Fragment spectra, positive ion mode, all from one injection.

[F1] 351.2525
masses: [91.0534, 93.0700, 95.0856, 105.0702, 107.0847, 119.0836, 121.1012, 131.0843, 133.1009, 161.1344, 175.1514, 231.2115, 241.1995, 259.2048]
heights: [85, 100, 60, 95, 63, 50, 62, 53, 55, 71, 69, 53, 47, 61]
A weak lead: MG 18:4, C21H34O4, [M+H]+. Estimated probability 0.66. Observed at 9.1 min.
Peak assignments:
259.2048 C18H27O+
231.2115 C17H27+
133.1009 C10H13+
121.1012 C9H13+
107.0847 C8H11+
105.0702 C8H9+
95.0856 C7H11+
93.0700 C7H9+
91.0534 C7H7+

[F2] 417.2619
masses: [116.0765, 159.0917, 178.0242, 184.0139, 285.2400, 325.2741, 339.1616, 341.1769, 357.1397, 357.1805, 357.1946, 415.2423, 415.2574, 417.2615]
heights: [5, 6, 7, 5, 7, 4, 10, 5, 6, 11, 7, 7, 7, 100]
Small ions: 159.0917 C10H11N2+. Often a marker: 159.0917 (tryptophan immonium); isomers are possible. Observed at 9.5 min.

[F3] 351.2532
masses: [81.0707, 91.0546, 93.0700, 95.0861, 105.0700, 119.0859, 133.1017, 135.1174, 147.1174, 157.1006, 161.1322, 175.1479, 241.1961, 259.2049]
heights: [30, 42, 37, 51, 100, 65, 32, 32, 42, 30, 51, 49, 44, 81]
A weak lead: MG 18:4, C21H34O4, [M+H]+. Estimated probability 0.68. Observed at 9.1 min.
Peak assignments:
259.2049 C18H27O+
241.1961 C18H25+
175.1479 C13H19+
161.1322 C12H17+
157.1006 C12H13+
147.1174 C11H15+
135.1174 C10H15+
133.1017 C10H13+
119.0859 C9H11+
105.0700 C8H9+
95.0861 C7H11+
93.0700 C7H9+
91.0546 C7H7+
81.0707 C6H9+

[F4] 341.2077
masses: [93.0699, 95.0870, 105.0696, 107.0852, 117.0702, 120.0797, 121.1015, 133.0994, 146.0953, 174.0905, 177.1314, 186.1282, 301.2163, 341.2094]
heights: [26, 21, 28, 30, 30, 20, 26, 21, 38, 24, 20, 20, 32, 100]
Best ion formula, uncertain: C17H29N2O5+. The call may need more than this one scan. Estimated probability 0.52. Observed at 9.4 min.
Peak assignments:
341.2094 C17H29N2O5+ (precursor)
186.1282 C13H16N+
174.0905 C11H12NO+
146.0953 C10H12N+
121.1015 C9H13+
120.0797 C8H10N+
117.0702 C9H9+
107.0852 C8H11+
105.0696 C8H9+
93.0699 C7H9+

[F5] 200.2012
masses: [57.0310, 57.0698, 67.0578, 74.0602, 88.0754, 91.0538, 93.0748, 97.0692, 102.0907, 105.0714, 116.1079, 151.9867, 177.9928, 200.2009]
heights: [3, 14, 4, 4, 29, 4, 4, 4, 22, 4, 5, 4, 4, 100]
Ion C12H26NO+, likely [M+H]+ of C12H25NO; structure open. Estimated probability 0.86. Observed at 9.3 min.
Ranked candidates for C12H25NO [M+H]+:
Dodecanamide, CCCCCCCCCCCC(N)=O: 47%
not listed: 53%
Peak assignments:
200.2009 C12H26NO+ (precursor)
116.1079 C6H14NO+
102.0907 C5H12NO+
88.0754 C4H10NO+
74.0602 C3H8NO+
57.0698 C4H9+

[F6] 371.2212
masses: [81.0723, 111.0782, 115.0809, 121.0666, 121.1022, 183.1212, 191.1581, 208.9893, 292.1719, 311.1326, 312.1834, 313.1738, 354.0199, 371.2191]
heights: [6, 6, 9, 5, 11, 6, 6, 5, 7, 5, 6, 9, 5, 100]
Best ion formula, uncertain: C23H31O4+. Observed at 9.2 min.

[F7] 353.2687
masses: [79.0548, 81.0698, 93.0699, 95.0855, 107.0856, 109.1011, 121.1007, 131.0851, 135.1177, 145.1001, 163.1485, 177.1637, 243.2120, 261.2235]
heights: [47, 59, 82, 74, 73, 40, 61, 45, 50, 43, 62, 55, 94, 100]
Ion formula C21H37O4+; adduct and structure open. Estimated probability 1.00. Observed at 9.4 min.
Peak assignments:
243.2120 C18H27+
177.1637 C13H21+
163.1485 C12H19+
145.1001 C11H13+
135.1177 C10H15+
131.0851 C10H11+
121.1007 C9H13+
109.1011 C8H13+
107.0856 C8H11+
95.0855 C7H11+
93.0699 C7H9+
81.0698 C6H9+
79.0548 C6H7+

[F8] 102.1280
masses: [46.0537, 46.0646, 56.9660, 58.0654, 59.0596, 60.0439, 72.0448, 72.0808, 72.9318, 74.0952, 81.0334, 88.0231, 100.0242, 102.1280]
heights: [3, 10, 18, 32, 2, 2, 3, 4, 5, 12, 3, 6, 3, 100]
Ion C6H16N+, likely [M+H]+ of C6H15N; structure open. Class: Organonitrogen compounds. A better scan would help confirm this. Estimated probability 0.91. Observed at 8.9 min.
Ranked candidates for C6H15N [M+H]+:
Triethylamine, CCN(CC)CC: 46%
not listed: 54%
Peak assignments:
102.1280 C6H16N+ (precursor)
72.0808 C4H10N+
58.0654 C3H8N+
46.0646 C2H8N+

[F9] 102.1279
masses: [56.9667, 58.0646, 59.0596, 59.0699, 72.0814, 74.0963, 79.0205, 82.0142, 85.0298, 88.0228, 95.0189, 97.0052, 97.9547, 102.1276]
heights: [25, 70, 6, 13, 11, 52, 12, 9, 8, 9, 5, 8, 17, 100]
[M+H]+ of C6H15N; best candidate, uncertain: Triethylamine, CCN(CC)CC. Class: Organonitrogen compounds. Estimated probability 0.63. Observed at 9.2 min.
Ranked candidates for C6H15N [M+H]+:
Triethylamine, CCN(CC)CC: 63%
not listed: 37%
Peak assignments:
102.1276 C6H16N+ (precursor)
74.0963 C4H12N+
72.0814 C4H10N+
58.0646 C3H8N+

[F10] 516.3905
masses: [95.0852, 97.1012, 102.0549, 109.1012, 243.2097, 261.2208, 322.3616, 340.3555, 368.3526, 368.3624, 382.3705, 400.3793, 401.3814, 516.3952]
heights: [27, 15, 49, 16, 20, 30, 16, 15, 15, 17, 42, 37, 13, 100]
Small ions: 109.1012 C8H13+, 102.0549 C4H8NO2+, 97.1012 C7H13+, 95.0852 C7H11+. Observed at 9.4 min.

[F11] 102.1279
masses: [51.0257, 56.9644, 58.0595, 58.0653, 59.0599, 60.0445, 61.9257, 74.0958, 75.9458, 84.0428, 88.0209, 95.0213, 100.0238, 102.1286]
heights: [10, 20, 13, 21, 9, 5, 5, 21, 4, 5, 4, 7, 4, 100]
Ion C6H16N+, likely [M+H]+ of C6H15N; structure open. Observed at 9.0 min.

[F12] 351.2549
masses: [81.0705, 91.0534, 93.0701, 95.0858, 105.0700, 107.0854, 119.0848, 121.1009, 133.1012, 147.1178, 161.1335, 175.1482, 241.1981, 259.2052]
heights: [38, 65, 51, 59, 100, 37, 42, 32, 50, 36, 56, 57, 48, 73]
Ion C21H35O4+, likely [M+H]+ of C21H34O4; structure open. Estimated probability 0.76. Observed at 9.1 min.
Peak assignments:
259.2052 C18H27O+
175.1482 C13H19+
147.1178 C11H15+
133.1012 C10H13+
121.1009 C9H13+
119.0848 C9H11+
107.0854 C8H11+
105.0700 C8H9+
95.0858 C7H11+
93.0701 C7H9+
91.0534 C7H7+
81.0705 C6H9+

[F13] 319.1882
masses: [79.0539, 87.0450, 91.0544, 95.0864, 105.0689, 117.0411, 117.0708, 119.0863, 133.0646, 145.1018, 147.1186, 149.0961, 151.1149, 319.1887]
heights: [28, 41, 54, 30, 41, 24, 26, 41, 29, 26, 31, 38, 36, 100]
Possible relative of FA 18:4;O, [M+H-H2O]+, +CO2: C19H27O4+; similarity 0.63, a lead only. Ranked ion formulas (unconfirmed): C19H27O4+, score 0.21. Small ions: 119.0863 C9H11+, 117.0708 C9H9+, 95.0864 C7H11+, 91.0544 C7H7+, 87.0450 C4H7O2+, 79.0539 C6H7+. Often a marker: 91.0544 (benzyl or tropylium); isomers are possible. Observed at 9.1 min.

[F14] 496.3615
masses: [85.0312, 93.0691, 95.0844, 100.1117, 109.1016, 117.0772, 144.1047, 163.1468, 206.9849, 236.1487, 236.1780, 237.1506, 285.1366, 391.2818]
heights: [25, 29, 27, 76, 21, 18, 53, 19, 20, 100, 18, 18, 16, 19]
Small ions: 109.1016 C8H13+, 100.1117 C6H14N+, 93.0691 C7H9+. Observed at 9.0 min.

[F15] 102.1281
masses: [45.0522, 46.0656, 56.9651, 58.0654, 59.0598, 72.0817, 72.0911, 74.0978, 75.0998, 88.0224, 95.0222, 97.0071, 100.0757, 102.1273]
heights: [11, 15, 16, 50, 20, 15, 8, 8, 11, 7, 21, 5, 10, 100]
[M+H]+ of C6H15N; best candidate, uncertain: Triethylamine, CCN(CC)CC. Observed at 9.0 min.

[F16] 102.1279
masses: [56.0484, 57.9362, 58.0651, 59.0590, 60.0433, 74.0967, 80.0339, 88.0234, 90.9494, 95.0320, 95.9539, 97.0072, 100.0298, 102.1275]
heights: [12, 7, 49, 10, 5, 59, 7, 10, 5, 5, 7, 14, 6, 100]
[M+H]+ of C6H15N; best candidate, uncertain: Triethylamine, CCN(CC)CC. Class: Organonitrogen compounds. A better scan would help confirm this. Estimated probability 0.61. Observed at 9.0 min.
Ranked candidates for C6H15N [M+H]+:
Triethylamine, CCN(CC)CC: 61%
not listed: 39%
Peak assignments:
102.1275 C6H16N+ (precursor)
74.0967 C4H12N+
58.0651 C3H8N+

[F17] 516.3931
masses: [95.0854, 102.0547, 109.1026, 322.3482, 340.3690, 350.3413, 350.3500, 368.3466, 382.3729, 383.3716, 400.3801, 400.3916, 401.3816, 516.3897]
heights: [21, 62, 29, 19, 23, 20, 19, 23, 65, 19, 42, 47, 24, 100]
Small ions: 102.0547 C4H8NO2+, 95.0854 C7H11+. Observed at 9.3 min.

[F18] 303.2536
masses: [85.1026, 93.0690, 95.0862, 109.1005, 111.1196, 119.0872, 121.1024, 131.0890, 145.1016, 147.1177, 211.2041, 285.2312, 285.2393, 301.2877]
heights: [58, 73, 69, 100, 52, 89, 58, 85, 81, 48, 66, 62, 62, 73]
Best ion formula, uncertain: C17H35O4+. Observed at 9.2 min.

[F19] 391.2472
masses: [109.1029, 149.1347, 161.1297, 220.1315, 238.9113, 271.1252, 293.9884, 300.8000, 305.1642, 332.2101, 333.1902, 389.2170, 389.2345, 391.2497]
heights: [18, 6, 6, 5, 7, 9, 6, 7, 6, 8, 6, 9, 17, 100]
Best ion formula, uncertain: C23H35O5+. Observed at 9.0 min.

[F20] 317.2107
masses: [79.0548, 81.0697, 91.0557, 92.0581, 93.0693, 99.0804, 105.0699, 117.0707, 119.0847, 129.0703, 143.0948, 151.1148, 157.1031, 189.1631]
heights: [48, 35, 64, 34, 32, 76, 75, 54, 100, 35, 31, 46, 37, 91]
Ion C20H29O3+, likely [M+H]+ of C20H28O3; structure open. Observed at 8.9 min.

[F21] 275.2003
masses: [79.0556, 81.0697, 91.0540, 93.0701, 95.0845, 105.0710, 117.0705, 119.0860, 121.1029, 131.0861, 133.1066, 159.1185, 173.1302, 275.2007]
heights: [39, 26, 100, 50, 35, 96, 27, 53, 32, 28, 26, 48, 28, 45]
Ion formula C18H27O2+; adduct and structure open. A better scan would help confirm this. Observed at 9.1 min.

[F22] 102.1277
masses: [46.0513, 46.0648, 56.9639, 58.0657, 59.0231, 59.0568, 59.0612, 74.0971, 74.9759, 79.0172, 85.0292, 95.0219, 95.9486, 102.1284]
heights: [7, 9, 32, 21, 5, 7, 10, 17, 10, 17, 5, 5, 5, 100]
Ion C6H16N+, likely [M+H]+ of C6H15N; structure open. Observed at 9.2 min.

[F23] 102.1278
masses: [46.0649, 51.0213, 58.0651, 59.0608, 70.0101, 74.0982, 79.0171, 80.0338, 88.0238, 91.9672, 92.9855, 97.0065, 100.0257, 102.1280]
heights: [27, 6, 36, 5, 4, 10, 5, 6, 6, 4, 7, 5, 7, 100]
Ion formula C6H16N+; adduct and structure open. A better scan would help confirm this. Observed at 9.2 min.

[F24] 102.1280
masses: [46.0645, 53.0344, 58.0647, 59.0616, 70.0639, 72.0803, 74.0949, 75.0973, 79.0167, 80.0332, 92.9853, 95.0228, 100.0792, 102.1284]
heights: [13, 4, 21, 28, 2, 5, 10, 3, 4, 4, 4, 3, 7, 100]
Ion formula C6H16N+; adduct and structure open. A better scan would help confirm this. Observed at 9.4 min.

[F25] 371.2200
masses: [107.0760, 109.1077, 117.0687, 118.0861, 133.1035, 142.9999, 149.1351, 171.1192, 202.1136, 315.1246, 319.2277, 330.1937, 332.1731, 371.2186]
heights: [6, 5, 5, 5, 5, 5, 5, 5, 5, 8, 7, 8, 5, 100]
Best ion formula, uncertain: C23H31O4+. A better scan would help confirm this. Observed at 9.2 min.

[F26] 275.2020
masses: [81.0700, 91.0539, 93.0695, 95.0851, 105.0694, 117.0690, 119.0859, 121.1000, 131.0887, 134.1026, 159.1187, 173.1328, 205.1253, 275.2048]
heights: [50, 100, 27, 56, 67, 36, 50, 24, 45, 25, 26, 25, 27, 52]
Small ions: 173.1328 C13H17+, 119.0859 C9H11+, 105.0694 C8H9+, 95.0851 C7H11+, 93.0695 C7H9+, 91.0539 C7H7+, 81.0700 C6H9+. Often a marker: 91.0539 (benzyl or tropylium); isomers are possible. Observed at 9.0 min.

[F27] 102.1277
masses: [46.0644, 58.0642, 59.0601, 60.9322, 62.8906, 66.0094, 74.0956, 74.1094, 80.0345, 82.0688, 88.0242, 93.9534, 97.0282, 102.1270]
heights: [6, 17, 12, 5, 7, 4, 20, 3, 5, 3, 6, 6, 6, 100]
Ion C6H16N+, likely [M+H]+ of C6H15N; structure open. Observed at 9.5 min.

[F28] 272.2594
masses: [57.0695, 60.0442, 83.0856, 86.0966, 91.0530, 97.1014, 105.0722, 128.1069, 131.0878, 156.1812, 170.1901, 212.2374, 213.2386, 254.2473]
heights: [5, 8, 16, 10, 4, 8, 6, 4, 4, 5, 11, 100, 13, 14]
Ion C16H34NO2+, likely [M+H]+ of C16H33NO2; structure open. Estimated probability 0.82. Observed at 9.1 min.
Ranked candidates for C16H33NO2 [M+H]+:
N-(3-hydroxytetradecan-2-yl)acetamide, CCCCCCCCCCCC(O)C(C)NC(C)=O: 18%
CCCCCCCCCCCC(OC(C)=O)C(C)N (in silico): 6%
CC(=O)NCCCCCCCCCCCC(C)(C)O (in silico): 3%
not listed: 73%
Peak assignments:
254.2473 C16H32NO+
212.2374 C14H30N+
170.1901 C11H24N+
128.1069 C7H14NO+
97.1014 C7H13+
86.0966 C5H12N+
83.0856 C6H11+
60.0442 C2H6NO+
57.0695 C4H9+

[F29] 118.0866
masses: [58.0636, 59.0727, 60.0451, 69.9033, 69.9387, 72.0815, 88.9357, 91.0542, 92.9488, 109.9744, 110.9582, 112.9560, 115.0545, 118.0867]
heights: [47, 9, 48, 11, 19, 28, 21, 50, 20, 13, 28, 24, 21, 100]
Best ion formula, uncertain: C5H12NO2+. Much of the strong signal is not assigned to this ion. Observed at 8.9 min.

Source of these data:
Organism or sample type: Dictyotales
Mass spectrometer: UHPLC-ESI-MS qTof
Preparation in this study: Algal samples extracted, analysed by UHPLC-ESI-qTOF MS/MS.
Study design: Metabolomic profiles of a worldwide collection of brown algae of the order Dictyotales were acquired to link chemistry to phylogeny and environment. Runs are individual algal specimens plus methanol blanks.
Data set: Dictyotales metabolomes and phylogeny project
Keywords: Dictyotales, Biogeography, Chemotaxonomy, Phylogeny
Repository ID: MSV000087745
